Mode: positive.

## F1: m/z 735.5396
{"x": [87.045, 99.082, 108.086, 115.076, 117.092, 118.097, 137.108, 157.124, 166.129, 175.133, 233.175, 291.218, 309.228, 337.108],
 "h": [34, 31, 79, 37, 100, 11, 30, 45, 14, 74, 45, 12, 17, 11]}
Best ion formula, uncertain: C42H76N2O6P+. This scan alone may not settle the call. Confidence 0.81. Retention 9.5 min.
Assigned peaks: 175.133: C9H19O3+; 157.124: C9H17O2+; 117.092: C6H13O2+; 115.076: C6H11O2+; 99.082: C6H11O+; 87.045: C4H7O2+

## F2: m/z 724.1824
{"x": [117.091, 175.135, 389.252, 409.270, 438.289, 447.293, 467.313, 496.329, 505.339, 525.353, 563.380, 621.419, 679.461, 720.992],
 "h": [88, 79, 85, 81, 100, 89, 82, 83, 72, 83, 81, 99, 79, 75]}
Unknown. Retention 9.5 min.

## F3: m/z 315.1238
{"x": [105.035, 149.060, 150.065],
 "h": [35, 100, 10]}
[M+H]+ of C18H18O5; probably Diethylene glycol dibenzoate, O=C(OCCOCCOC(=O)c1ccccc1)c1ccccc1 or a near isomer. Confidence 0.89. Retention 9.6 min.
Assigned peaks: 149.060: C9H9O2+; 105.035: C7H5O+
Candidates for C18H18O5 [M+H]+, with the chance of each: Diethylene glycol dibenzoate, O=C(OCCOCCOC(=O)c1ccccc1)c1ccccc1: 0.42; not listed: 0.58

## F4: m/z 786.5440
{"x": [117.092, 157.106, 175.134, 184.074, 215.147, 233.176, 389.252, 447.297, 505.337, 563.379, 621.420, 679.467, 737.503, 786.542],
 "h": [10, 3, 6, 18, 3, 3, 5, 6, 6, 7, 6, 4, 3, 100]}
Best ion formula, uncertain: C44H78NNaO7P+. Another ion of the same compound would help confirm this. Confidence 0.79. Retention 9.6 min.
Assigned peaks: 786.542: precursor; 233.176: C12H25O4+; 175.134: C9H19O3+; 117.092: C6H13O2+

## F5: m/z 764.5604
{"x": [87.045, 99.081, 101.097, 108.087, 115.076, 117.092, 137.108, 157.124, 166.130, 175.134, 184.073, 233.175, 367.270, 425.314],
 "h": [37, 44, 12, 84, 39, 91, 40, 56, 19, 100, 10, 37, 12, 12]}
Best ion formula, uncertain: C44H79NO7P+. This scan alone may not settle the call. Confidence 0.76. Retention 9.7 min.
Assigned peaks: 233.175: C12H25O4+; 184.073: C5H15NO4P+; 175.134: C9H19O3+; 157.124: C9H17O2+; 117.092: C6H13O2+; 115.076: C6H11O2+; 101.097: C6H13O+; 99.081: C6H11O+; 87.045: C4H7O2+

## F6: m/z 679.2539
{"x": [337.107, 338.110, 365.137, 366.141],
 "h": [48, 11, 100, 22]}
Tentative formulas, best first: C40H39O10+ (score 0.17, explains 100%). Retention 9.7 min.

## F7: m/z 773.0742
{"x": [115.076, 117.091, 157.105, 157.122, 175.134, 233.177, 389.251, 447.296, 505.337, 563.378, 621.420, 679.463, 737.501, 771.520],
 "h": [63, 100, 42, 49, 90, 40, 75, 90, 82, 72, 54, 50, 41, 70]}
Not annotated. Retention 9.7 min.

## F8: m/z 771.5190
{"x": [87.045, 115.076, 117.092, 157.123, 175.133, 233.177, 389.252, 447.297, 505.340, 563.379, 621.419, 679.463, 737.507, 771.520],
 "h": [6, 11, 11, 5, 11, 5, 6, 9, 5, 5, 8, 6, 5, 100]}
Small ions: 87.045 C4H7O2+. Retention 9.8 min.

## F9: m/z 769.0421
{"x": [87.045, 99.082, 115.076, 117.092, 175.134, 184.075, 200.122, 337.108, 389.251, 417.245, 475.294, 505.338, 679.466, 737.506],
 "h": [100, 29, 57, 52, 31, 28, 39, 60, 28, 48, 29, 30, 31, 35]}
Small ions: 87.045 C4H7O2+. Retention 9.8 min.

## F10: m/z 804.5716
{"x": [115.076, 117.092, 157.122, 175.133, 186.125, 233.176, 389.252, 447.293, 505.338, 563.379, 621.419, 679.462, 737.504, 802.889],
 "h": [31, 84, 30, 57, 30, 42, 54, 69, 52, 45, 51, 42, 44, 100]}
No annotation. Retention 9.8 min.

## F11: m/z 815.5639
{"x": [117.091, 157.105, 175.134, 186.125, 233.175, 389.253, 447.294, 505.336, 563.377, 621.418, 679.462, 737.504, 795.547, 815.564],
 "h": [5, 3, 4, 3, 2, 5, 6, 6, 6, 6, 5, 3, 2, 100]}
Best ion formula, uncertain: C46H81NaO8P+. Another ion of the same compound would help confirm this. Retention 9.9 min.

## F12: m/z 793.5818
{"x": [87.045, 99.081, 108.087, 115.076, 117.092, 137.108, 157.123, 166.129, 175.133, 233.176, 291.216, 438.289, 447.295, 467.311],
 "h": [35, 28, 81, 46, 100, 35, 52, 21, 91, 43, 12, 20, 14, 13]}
Small ions: 137.108 C8H13N2+, 87.045 C4H7O2+. Retention 9.9 min.

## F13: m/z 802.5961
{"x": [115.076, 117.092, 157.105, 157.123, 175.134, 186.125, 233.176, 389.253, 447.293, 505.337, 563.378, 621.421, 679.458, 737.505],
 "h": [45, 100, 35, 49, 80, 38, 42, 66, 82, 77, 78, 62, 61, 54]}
Unknown. Retention 9.9 min.

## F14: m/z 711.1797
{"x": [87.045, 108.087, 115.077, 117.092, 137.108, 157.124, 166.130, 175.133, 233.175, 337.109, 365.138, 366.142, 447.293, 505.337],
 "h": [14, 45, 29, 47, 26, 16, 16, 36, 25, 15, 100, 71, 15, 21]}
Small ions: 87.045 C4H7O2+. Retention 9.9 min.

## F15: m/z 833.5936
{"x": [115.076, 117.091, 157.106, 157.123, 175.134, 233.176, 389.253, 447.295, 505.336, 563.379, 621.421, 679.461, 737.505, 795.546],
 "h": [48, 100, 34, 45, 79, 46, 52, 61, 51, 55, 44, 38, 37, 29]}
Not annotated. Retention 10.0 min.

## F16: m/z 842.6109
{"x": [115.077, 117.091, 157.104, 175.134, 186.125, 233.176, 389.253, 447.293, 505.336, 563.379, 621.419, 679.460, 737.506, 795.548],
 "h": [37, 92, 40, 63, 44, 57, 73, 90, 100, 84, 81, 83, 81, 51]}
No confident match or formula. Retention 10.1 min.

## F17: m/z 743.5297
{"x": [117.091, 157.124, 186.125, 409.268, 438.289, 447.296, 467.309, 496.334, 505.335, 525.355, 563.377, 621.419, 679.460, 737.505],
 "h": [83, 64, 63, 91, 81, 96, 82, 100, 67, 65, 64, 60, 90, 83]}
Small ions: 157.124 C9H17O2+. Retention 10.1 min.

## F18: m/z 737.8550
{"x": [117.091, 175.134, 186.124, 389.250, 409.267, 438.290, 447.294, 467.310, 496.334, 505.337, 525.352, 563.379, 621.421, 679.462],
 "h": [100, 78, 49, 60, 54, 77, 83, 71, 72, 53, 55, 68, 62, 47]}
Unassigned. Retention 10.2 min.

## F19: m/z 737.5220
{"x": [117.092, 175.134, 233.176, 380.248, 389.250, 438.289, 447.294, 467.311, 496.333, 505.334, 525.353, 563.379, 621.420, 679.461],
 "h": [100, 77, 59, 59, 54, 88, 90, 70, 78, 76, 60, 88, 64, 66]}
A weak lead: SM 36:6;O3, C41H73N2O7P, [M+H]+. This scan alone may not settle the call. Confidence 0.64. Retention 10.2 min.
Assigned peaks: 621.420: C38H58N2O3P+; 563.379: C28H56N2O7P+; 505.334: C26H50O7P+; 447.294: C22H44N2O5P+; 175.134: C9H19O3+; 117.092: C6H13O2+

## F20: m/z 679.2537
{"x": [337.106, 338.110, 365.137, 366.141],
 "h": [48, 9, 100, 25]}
Tentative formulas, best first: C40H39O10+ (score 0.17, explains 96%). Retention 10.2 min.

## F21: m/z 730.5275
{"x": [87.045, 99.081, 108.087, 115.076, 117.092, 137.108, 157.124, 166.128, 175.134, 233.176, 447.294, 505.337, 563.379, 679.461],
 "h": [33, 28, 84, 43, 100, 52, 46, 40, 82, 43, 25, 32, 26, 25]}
Small ions: 137.108 C8H13N2+, 87.045 C4H7O2+. Retention 10.3 min.

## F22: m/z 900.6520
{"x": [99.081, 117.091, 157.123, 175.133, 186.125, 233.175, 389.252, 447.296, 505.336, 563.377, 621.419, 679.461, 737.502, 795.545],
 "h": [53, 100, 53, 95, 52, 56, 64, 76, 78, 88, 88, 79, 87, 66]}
No confident match or formula. Retention 10.6 min.

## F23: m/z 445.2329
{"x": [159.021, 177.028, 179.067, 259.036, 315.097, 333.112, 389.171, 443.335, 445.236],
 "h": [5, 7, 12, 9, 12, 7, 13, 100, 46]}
Best ion formula, uncertain: C20H39NaO7P+. Some main peaks are unassigned, so the spectrum may be mixed. Retention 10.6 min.

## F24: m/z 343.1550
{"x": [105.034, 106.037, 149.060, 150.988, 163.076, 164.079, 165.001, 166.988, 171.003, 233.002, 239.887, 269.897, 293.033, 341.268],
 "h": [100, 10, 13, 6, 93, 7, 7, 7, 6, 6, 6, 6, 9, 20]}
Tentatively Di(propylene glycol) dibenzoate, CC(COCC(C)OC(=O)c1ccccc1)OC(=O)c1ccccc1 (C20H22O5, [M+H]+). Class: Benzene and substituted derivatives. This scan alone may not settle the call. Confidence 0.54. Retention 10.7 min.
Assigned peaks: 163.076: C10H11O2+; 149.060: C9H9O2+; 105.034: C7H5O+
Candidates for C20H22O5 [M+H]+, with the chance of each: Di(propylene glycol) dibenzoate, CC(COCC(C)OC(=O)c1ccccc1)OC(=O)c1ccccc1: 0.54; 2-(2-benzoyloxypropoxy)propyl benzoate, CC(COC(=O)c1ccccc1)OCC(C)OC(=O)c1ccccc1: 0.12; 3-(3-benzoyloxypropoxy)propyl benzoate, O=C(OCCCOCCCOC(=O)c1ccccc1)c1ccccc1: 0.09; 2-(1-benzoyloxypropan-2-yloxy)propyl benzoate, CC(COC(=O)c1ccccc1)OC(C)COC(=O)c1ccccc1: 0.05; not listed: 0.20

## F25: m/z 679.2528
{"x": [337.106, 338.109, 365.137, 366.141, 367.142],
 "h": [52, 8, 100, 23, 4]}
Tentative formulas, best first: C40H39O10+ (score 0.16, explains 100%). Retention 10.7 min.

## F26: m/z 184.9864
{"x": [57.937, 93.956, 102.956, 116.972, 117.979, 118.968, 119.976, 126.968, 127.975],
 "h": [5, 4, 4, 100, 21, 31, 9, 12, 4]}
Likely inorganic or metal-containing ion. Confidence 0.80. Retention 10.9 min.

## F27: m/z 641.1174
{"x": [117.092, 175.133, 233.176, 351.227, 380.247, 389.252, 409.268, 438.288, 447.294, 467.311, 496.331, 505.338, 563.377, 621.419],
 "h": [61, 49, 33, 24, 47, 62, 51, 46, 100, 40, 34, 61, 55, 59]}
No confident match or formula. Retention 11.0 min.

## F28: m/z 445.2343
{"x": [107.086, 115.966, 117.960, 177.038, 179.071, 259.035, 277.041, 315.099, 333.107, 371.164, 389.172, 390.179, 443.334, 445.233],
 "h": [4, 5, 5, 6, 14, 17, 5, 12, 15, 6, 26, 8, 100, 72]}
Best ion formula, uncertain: C20H39NaO7P+. Retention 11.2 min.

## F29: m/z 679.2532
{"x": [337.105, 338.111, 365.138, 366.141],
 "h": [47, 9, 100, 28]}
Tentative formulas, best first: C33H44O13P+ (score 0.22, explains 94%); C33H43O15+ (score 0.10, explains 91%). Retention 11.3 min.

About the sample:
Sample origin: Homo sapiens
MS platform: maXis
Preparation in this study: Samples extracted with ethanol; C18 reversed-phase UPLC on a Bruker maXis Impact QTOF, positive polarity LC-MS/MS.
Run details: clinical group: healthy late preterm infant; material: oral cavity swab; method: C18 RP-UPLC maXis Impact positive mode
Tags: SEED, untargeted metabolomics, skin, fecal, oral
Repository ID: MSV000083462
